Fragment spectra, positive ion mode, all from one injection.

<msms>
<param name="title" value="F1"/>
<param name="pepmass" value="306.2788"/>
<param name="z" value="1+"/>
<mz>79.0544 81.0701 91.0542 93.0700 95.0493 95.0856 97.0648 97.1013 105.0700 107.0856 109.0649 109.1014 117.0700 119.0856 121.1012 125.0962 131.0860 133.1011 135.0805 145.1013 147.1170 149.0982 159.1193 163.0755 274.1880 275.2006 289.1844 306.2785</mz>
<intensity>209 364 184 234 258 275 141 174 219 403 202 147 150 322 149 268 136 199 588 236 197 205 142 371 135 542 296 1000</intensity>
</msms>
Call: The ion is C20H36NO+. This scan alone may not settle the call. RT 4.9 min.
Peak formulas, by exact mass: 79.0544 C6H7+ | 81.0701 C6H9+ | 91.0542 C7H7+ | 93.0700 C7H9+ | 95.0493 C6H7O+ | 95.0856 C7H11+ | 97.0648 C6H9O+ | 97.1013 C7H13+ | 105.0700 C8H9+ | 107.0856 C8H11+ (loss of C12H25NO) | 109.0649 C7H9O+ (loss of C13H27N) | 109.1014 C8H13+ (loss of C12H23NO) | 117.0700 C9H9+ (loss of C11H27NO) | 119.0856 C9H11+ (loss of C11H25NO) | 121.1012 C9H13+ (loss of C11H23NO) | 125.0962 C8H13O+ (loss of C12H23N) | 131.0860 C10H11+ (loss of C10H25NO) | 133.1011 C10H13+ (loss of C10H23NO) | 135.0805 C9H11O+ (loss of C11H25N) | 145.1013 C11H13+ (loss of C9H23NO) | 147.1170 C11H15+ (loss of C9H21NO) | 306.2785 precursor

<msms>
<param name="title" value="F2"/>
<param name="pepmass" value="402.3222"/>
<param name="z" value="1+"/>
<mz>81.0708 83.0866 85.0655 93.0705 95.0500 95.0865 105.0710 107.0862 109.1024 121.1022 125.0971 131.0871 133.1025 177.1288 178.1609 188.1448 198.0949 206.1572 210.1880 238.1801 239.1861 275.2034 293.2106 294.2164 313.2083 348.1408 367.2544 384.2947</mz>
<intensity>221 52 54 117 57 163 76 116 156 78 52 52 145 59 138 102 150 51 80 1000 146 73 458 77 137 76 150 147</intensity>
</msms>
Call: Ion formula probably C22H44NO5+. This scan alone may not settle the call. Some main peaks are unassigned, so the spectrum may be mixed. RT 4.9 min.

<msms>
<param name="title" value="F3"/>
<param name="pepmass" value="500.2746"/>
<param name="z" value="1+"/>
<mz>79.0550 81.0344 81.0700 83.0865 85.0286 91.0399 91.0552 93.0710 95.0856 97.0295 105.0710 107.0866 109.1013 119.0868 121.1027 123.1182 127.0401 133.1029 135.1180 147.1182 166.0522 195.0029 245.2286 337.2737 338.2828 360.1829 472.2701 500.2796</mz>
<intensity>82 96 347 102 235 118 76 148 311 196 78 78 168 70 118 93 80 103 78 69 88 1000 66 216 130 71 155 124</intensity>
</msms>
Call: Probably LPE 18:2, C23H44NO7P, as [M+Na]+. This scan alone may not settle the call. RT 4.9 min.
Peak formulas, by exact mass: 79.0550 C6H7+ | 81.0344 C5H5O+ | 81.0700 C6H9+ | 83.0865 C6H11+ | 85.0286 C4H5O2+ | 91.0399 C3H7O3+ | 91.0552 C7H7+ | 95.0856 C7H11+ | 109.1013 C8H13+ | 195.0029 C3H9NaO6P+ | 337.2737 C21H37O3+ (loss of C2H7NNaO4P) | 500.2796 precursor

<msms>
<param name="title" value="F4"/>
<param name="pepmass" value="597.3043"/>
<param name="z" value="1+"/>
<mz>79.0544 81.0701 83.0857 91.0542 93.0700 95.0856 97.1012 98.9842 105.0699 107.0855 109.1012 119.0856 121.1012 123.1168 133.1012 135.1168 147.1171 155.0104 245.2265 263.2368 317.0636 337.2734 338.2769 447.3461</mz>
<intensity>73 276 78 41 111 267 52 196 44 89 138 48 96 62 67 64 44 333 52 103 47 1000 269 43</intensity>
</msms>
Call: A weak lead: LPI 18:2, C27H49O12P, [M+H]+. RT 4.9 min.
Peak formulas, by exact mass: 79.0544 C6H7+ | 81.0701 C6H9+ | 83.0857 C6H11+ | 91.0542 C7H7+ | 93.0700 C7H9+ | 95.0856 C7H11+ | 97.1012 C7H13+ | 98.9842 H4O4P+ | 105.0699 C8H9+ | 107.0855 C8H11+ | 109.1012 C8H13+ | 119.0856 C9H11+ | 121.1012 C9H13+ | 123.1168 C9H15+ | 133.1012 C10H13+ | 135.1168 C10H15+ | 147.1171 C11H15+ | 155.0104 C3H8O5P+ | 245.2265 C18H29+ | 263.2368 C18H31O+ | 317.0636 C9H18O10P+ | 337.2734 C21H37O3+

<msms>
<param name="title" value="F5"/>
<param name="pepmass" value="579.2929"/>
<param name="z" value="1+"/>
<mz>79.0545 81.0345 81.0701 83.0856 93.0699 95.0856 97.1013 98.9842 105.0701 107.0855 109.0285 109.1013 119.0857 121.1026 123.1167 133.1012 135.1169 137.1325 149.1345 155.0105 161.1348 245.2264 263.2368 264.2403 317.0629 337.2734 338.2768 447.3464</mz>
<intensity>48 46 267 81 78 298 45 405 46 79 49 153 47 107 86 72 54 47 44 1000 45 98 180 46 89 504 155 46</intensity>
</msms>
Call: Ion formula probably C27H48O11P+. Class: Glycerophospholipids. RT 4.9 min.
Peak formulas, by exact mass: 79.0545 C6H7+ | 81.0345 C5H5O+ | 81.0701 C6H9+ | 83.0856 C6H11+ | 93.0699 C7H9+ | 95.0856 C7H11+ | 97.1013 C7H13+ | 98.9842 H4O4P+ | 105.0701 C8H9+ | 107.0855 C8H11+ | 109.0285 C6H5O2+ | 109.1013 C8H13+ | 119.0857 C9H11+ | 123.1167 C9H15+ | 133.1012 C10H13+ | 135.1169 C10H15+ | 137.1325 C10H17+ | 155.0105 C3H8O5P+ | 245.2264 C18H29+ | 263.2368 C18H31O+ | 317.0629 C9H18O10P+ | 337.2734 C21H37O3+

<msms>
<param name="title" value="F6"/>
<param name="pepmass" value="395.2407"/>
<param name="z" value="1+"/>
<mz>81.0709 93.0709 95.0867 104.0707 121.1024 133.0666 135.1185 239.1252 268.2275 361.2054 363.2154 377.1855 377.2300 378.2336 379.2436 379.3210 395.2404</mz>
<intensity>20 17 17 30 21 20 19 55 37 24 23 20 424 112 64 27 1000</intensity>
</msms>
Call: Ion formula probably C20H36NaO6+. This scan alone may not settle the call. RT 4.9 min.
Peak formulas, by exact mass: 81.0709 C6H9+ | 93.0709 C7H9+ | 239.1252 C11H20NaO4+ (loss of C9H16O2) | 363.2154 C19H32NaO5+ (loss of CH4O) | 377.2300 C20H34NaO5+ (loss of H2O) | 395.2404 precursor

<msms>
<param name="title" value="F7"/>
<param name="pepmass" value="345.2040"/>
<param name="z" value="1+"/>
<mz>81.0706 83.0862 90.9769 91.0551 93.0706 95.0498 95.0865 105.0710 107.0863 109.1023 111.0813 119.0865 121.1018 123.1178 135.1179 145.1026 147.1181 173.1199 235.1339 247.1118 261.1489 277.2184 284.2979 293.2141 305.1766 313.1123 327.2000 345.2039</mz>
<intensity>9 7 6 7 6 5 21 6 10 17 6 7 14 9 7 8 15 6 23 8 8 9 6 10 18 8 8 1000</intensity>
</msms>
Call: Likely formula C19H30O4 ([M+Na]+, ion C19H30NaO4+). RT 4.9 min.
Peak formulas, by exact mass: 81.0706 C6H9+ | 83.0862 C6H11+ | 91.0551 C7H7+ | 93.0706 C7H9+ | 95.0498 C6H7O+ | 95.0865 C7H11+ | 107.0863 C8H11+ | 111.0813 C7H11O+ | 119.0865 C9H11+ | 121.1018 C9H13+ | 123.1178 C9H15+ | 135.1179 C10H15+ | 235.1339 C14H19O3+ (loss of C5H11NaO) | 261.1489 C16H21O3+ (loss of C3H9NaO) | 345.2039 precursor

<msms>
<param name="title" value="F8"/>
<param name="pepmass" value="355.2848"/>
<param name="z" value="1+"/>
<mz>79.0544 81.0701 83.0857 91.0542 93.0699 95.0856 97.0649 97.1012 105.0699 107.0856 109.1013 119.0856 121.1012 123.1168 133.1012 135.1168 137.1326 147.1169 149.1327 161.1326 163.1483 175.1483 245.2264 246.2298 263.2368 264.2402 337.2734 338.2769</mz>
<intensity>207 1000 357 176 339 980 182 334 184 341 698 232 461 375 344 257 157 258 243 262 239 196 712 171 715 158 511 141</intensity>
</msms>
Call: Likely formula C21H38O4 ([M+H]+, ion C21H39O4+). RT 5.0 min.
Peak formulas, by exact mass: 79.0544 C6H7+ | 81.0701 C6H9+ | 83.0857 C6H11+ | 91.0542 C7H7+ | 93.0699 C7H9+ | 95.0856 C7H11+ | 97.0649 C6H9O+ | 97.1012 C7H13+ | 105.0699 C8H9+ | 107.0856 C8H11+ | 109.1013 C8H13+ | 119.0856 C9H11+ | 121.1012 C9H13+ | 123.1168 C9H15+ | 133.1012 C10H13+ | 135.1168 C10H15+ | 137.1326 C10H17+ | 147.1169 C11H15+ | 149.1327 C11H17+ | 161.1326 C12H17+ (loss of C9H22O4) | 163.1483 C12H19+ (loss of C9H20O4) | 175.1483 C13H19+ (loss of C8H20O4) | 245.2264 C18H29+ (loss of C3H10O4) | 263.2368 C18H31O+ (loss of C3H8O3) | 337.2734 C21H37O3+ (loss of H2O)

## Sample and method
Species: Zea mays
Mass spectrometer: Q-Exactive
Preparation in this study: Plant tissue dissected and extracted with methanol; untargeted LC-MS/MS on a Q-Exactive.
Sample metadata: extract: methanol; treatment: untreated control; material: corn plant tissue
Project: Corn-Bacillus Interaction V
